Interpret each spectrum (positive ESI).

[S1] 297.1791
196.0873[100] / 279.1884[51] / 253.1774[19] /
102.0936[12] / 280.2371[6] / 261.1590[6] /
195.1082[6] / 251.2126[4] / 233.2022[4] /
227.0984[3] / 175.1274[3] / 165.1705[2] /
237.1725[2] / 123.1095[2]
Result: Likely formula C15H24N2O4 ([M+H]+, ion C15H25N2O4+). This scan alone may not settle the call. Observed at 6.9 min.
Annotated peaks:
  196.0873 = C14H12O+•
  261.1590 = C15H21N2O2+ loss of 2 H2O

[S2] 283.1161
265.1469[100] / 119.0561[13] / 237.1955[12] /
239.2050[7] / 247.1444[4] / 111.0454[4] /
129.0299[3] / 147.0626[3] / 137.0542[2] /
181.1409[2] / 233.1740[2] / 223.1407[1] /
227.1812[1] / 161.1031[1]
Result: Ion formula C14H19O6+; adduct and structure open. This scan alone may not settle the call. Some main peaks are unassigned, so the spectrum may be mixed. Observed at 6.9 min.

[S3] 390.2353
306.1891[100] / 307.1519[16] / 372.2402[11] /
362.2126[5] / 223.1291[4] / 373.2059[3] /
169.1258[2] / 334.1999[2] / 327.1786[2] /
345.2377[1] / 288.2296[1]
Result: Ion formula C21H32N3O4+; adduct and structure open. This scan alone may not settle the call. Some main peaks are unassigned, so the spectrum may be mixed. Observed at 6.9 min.

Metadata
Source: Homo sapiens
MS platform: LTQ Orbitrap Velos
Preparation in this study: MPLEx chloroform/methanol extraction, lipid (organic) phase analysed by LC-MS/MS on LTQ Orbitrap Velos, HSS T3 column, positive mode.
Time: 12 h
Material: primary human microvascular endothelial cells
Extract: MPLEx chloroform phase (lipids)
Method: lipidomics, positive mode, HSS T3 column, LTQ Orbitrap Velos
Treatment: icMERS-CoV infection
Title: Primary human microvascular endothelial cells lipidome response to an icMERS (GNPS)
Keywords: omics, lipidomics, MERS-CoV
